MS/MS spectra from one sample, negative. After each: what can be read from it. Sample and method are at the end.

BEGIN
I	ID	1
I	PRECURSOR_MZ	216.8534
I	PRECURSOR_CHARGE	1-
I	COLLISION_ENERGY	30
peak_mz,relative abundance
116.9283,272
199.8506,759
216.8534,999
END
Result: Reads as inorganic or metal-containing ion. It comes off at 274 s.

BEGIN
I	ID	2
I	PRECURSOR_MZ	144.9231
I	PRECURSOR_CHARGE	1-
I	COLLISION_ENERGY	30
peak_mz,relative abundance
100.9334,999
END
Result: Reads as inorganic or metal-containing ion. This scan alone may not settle the call. It comes off at 273 s.

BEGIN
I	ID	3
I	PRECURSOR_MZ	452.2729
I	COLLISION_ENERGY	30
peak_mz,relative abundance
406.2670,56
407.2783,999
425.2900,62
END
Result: The ion is C25H39O7-. Class: Steroids and steroid derivatives. What was isolated is the M+1 isotope of that ion. It comes off at 275 s.

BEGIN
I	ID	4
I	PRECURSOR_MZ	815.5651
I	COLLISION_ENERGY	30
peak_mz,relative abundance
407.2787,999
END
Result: The ion is C48H79O10-. This scan alone may not settle the call. It comes off at 277 s.
Peaks: 407.2787: C24H39O5-

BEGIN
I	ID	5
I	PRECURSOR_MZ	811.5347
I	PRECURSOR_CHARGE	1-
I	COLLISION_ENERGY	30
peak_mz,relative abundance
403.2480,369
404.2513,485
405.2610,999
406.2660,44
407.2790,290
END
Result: Tentative composition C48H75O10-. Class: Steroids and steroid derivatives. It comes off at 273 s.
Peaks: 407.2790: C24H39O5-; 404.2513: C31H32-•; 403.2480: C24H35O5-

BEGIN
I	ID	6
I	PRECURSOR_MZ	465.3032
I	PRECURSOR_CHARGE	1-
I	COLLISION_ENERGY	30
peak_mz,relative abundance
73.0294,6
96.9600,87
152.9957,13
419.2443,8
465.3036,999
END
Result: The ion is C26H42NO6-. What was isolated is the M+1 isotope of that ion. It comes off at 267 s.

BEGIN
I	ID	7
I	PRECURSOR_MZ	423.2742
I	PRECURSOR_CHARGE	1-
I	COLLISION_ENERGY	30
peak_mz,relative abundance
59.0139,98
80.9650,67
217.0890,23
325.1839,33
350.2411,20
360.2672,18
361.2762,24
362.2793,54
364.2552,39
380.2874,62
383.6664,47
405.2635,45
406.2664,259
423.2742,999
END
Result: Tentative composition C24H39O6-. This ion alone may not settle the call. It comes off at 271 s.

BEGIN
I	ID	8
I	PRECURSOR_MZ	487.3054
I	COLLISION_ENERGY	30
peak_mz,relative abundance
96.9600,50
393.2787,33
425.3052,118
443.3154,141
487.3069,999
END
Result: Tentative composition C29H43O6-. The spectrum may be mixed. It comes off at 277 s.
Peaks: 487.3069: C29H43O6- precursor; 443.3154: C28H43O4- loss of CO2; 425.3052: C28H41O3- loss of CH2O3; 393.2787: C27H37O2- loss of C2H6O4
Chance of each structure for C29H44O6 [M-H]-: C=C(CCC(C)C1CCC2C3C(O)CC4C(C)C(O)CCC4(C)C3C(=O)C(=O)C12C)C(C)C(=O)O: 0.13; CC(=O)C1CCC2(C(=O)O)CCC3(C)C(CC(O)C4C5(C)CCC(=O)C(C)(C)C5CC(O)C43C)C12: 0.04; none of these: 0.83

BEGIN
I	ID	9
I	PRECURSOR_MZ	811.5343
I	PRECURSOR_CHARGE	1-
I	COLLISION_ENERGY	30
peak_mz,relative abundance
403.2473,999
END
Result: The ion is C48H75O10-. This scan alone may not settle the call. It comes off at 273 s.
Peaks: 403.2473: C24H35O5-
Chance of each structure for C24H38O5 [2M-H]-: 3-Dehydrocholic acid, CC(CCC(=O)O)C1CCC2C3C(O)CC4CC(=O)CCC4(C)C3CC(O)C12C: 0.21; 3alpha,6beta,7beta-Trihydroxy-5beta-chol-22-en-24-oic Acid, CC(C=CC(=O)O)C1CCC2C3C(O)C(O)C4CC(O)CCC4(C)C3CCC12C: 0.06; none of these: 0.73

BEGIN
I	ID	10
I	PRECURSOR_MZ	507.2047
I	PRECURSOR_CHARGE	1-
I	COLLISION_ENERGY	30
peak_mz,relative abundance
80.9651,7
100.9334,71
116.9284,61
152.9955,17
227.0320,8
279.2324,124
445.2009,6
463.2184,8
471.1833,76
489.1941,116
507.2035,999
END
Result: Mass differences fit H2O to 489.1941, 2 H2O to 471.1833. It comes off at 277 s.

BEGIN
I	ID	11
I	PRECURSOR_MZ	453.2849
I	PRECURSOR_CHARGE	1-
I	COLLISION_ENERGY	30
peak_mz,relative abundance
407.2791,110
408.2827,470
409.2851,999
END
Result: The ion is C25H41O7-. Some main peaks are unassigned, so the spectrum may be mixed. It comes off at 272 s.

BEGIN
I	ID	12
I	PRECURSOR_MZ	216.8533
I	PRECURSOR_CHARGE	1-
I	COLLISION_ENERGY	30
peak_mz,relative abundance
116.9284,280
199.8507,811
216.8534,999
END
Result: Reads as inorganic or metal-containing ion. It comes off at 268 s.

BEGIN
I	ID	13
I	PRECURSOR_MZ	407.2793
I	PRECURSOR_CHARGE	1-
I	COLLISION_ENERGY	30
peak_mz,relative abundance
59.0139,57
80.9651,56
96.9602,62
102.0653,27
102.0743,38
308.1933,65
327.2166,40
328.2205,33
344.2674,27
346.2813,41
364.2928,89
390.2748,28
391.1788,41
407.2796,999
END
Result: The ion is C24H39O5-. This scan alone may not settle the call. It comes off at 266 s.

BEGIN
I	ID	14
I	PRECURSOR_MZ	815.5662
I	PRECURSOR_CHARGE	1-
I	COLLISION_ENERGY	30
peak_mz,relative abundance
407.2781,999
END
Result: The ion is C48H79O10-. It comes off at 272 s.

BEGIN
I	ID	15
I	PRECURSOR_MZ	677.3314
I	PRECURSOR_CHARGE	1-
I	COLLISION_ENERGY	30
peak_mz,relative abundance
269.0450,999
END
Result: Tentative composition C39H49O10-. It comes off at 267 s.
Peaks: 269.0450: C15H9O5-

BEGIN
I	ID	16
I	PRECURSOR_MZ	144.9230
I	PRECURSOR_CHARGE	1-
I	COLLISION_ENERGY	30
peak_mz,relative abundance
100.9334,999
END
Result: Reads as inorganic or metal-containing ion. This scan alone may not settle the call. It comes off at 269 s.

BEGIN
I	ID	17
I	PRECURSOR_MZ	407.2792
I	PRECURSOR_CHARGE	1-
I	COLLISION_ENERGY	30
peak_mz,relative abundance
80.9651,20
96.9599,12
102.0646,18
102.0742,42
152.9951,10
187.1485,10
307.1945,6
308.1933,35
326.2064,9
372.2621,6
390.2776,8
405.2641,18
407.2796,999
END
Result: The ion is C24H39O5-. This scan alone may not settle the call. It comes off at 272 s.

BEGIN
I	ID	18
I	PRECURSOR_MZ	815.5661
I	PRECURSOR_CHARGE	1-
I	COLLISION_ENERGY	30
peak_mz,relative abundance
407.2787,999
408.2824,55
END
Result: Tentative composition C48H79O10-. It comes off at 266 s.
Peaks: 407.2787: C24H39O5-

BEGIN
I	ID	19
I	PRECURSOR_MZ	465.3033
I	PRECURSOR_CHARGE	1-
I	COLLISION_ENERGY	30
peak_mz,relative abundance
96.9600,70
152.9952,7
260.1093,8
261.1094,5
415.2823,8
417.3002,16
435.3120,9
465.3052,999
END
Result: The ion is C26H42NO6-. What was isolated is the M+1 isotope of that ion. It comes off at 275 s.

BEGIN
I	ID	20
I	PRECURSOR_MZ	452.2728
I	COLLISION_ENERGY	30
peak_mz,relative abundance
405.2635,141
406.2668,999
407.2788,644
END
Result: The ion is C25H39O7-. What was isolated is the M+1 isotope of that ion. It comes off at 269 s.

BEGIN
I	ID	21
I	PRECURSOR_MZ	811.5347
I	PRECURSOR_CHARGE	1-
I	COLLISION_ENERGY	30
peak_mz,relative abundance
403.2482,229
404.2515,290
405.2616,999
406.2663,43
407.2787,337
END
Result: Tentative composition C48H75O10-. It comes off at 274 s.

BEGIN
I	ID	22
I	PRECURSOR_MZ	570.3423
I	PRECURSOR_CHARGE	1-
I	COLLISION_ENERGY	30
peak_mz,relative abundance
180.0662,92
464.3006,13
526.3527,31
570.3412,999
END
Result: [M-H]- of C33H49NO7; probably Tyr-CA, CC(CCC(=O)NC(Cc1ccc(O)cc1)C(=O)O)C1CCC2C3C(O)CC4CC(O)CCC4(C)C3CC(O)C12C or a near isomer. Class: Steroids and steroid derivatives. It comes off at 278 s.
Peaks: 570.3412: C33H48NO7- precursor; 526.3527: C32H48NO5- loss of CO2; 464.3006: C26H42NO6-; 180.0662: C9H10NO3-
Chance of each structure for C33H49NO7 [M-H]-: Tyr-CA, CC(CCC(=O)NC(Cc1ccc(O)cc1)C(=O)O)C1CCC2C3C(O)CC4CC(O)CCC4(C)C3CC(O)C12C: 0.10; Tyr-aMCA, CC(CCC(=O)NC(Cc1ccc(O)cc1)C(=O)O)C1CCC2C3C(O)C(O)C4CC(O)CCC4(C)C3CCC12C (in silico): 0.05; CC(CCC(=O)NC(Cc1ccc(O)cc1)C(=O)O)C1C(O)CC2C3C(O)CC4CC(O)CCC4(C)C3CCC21C (in silico): 0.03; none of these: 0.82

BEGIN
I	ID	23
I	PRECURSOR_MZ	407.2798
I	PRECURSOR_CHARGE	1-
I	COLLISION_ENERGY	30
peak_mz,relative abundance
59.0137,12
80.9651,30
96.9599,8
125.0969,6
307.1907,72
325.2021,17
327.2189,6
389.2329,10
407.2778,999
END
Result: Tentative composition C24H39O5-. May be an in-source fragment. It comes off at 270 s.
Peaks: 407.2778: C24H39O5- precursor; 325.2021: C18H29O5- loss of C6H10; 307.1907: C18H27O4-; 125.0969: C8H13O-; 59.0137: C2H3O2-

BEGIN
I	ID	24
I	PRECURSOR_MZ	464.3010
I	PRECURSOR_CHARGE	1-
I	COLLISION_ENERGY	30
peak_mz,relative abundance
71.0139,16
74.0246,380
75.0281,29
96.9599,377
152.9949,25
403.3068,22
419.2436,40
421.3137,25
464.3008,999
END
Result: [M-H]- of C26H43NO6; probably glycocholic acid, CC(CCC(=O)NCC(=O)O)C1CCC2C3C(O)CC4CC(O)CCC4(C)C3CC(O)C12C or a near isomer. Class: Steroids and steroid derivatives. It comes off at 271 s.
Peaks: 464.3008: C26H42NO6- precursor; 419.2436: C24H35O6- loss of C2H7N; 74.0246: C2H4NO2-; 71.0139: C3H3O2-
Chance of each structure for C26H43NO6 [M-H]-: glycocholic acid, CC(CCC(=O)NCC(=O)O)C1CCC2C3C(O)CC4CC(O)CCC4(C)C3CC(O)C12C: 0.22; CC(CCC(=O)NCC(=O)O)C1CCC2C3CC(O)C4CC(O)CCC4(C)C3CC(O)C12C: 0.13; glycohyocholic acid, CC(CCC(=O)NCC(=O)O)C1CCC2C3C(O)C(O)C4CC(O)CCC4(C)C3CCC12C: 0.11; CC(CCC(=O)NCC(=O)O)C1CCC2C3(O)CCC4CC(O)CCC4(C)C3CC(O)C12C: 0.10; none of these: 0.44

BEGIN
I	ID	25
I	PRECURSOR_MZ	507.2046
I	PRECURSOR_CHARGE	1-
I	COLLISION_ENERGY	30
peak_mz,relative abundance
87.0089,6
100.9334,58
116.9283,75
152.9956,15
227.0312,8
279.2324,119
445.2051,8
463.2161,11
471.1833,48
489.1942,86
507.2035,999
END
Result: Mass differences fit H2O to 489.1942, 2 H2O to 471.1833. It comes off at 272 s.

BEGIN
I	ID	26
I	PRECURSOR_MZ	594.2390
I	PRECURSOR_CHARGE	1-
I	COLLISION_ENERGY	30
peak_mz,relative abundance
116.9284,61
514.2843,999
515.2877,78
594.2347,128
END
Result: C26H44NO10S2-; most likely C26H45NO10S2 as [M-H]-. No structure assigned. Class: Steroids and steroid derivatives. This scan alone may not settle the call. It comes off at 264 s.
Peaks: 594.2347: C26H44NO10S2- precursor; 514.2843: C26H44NO7S- loss of SO3
Chance of each structure for C26H45NO10S2 [M-H]-: CC(CCC(=O)NCCS(=O)(=O)O)C1CCC2C3C(OS(=O)(=O)O)CC4CC(O)CCC4(C)C3CC(O)C12C: 0.09; CC(CCC(=O)NCCS(=O)(=O)O)C1CCC2C3C(OS(=O)(=O)O)C(O)C4CC(O)CCC4(C)C3CCC12C: 0.08; 3-Sulfocholyltaurine, CC(CCC(=O)NCCS(=O)(=O)O)C1CCC2C3C(O)CC4CC(OS(=O)(=O)O)CCC4(C)C3CC(O)C12C: 0.08; none of these: 0.75

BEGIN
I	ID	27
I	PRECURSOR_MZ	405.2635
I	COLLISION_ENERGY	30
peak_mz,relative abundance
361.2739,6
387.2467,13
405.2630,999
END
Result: Tentative composition C24H37O5-. This scan alone may not settle the call. It comes off at 268 s.

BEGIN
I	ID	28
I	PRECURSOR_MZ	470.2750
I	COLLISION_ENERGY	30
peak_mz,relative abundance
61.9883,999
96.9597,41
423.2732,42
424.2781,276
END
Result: Tentative composition C24H40NO8-. This scan alone may not settle the call. It comes off at 276 s.

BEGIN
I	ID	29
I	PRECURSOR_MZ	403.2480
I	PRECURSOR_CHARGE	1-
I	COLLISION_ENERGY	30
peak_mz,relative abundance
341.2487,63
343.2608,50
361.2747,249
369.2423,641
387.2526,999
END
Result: The ion is C24H35O5-. This ion alone may not settle the call. It comes off at 274 s.

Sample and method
Organism or sample type: Mus musculus
Instrument: Thermo Orbitrap Exploris 120
Study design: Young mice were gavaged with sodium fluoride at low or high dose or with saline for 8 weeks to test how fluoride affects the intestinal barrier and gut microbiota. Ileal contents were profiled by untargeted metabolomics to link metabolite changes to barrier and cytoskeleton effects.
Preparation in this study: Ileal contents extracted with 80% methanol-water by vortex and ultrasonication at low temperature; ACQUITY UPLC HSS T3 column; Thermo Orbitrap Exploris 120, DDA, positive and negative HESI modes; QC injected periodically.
Time: 8 weeks
Dose: 0 mg/kg
Treatment: saline control (gavage)
Extract: 80% methanol-water
Material: ileal contents
Strain: C57BL/6J
Dataset: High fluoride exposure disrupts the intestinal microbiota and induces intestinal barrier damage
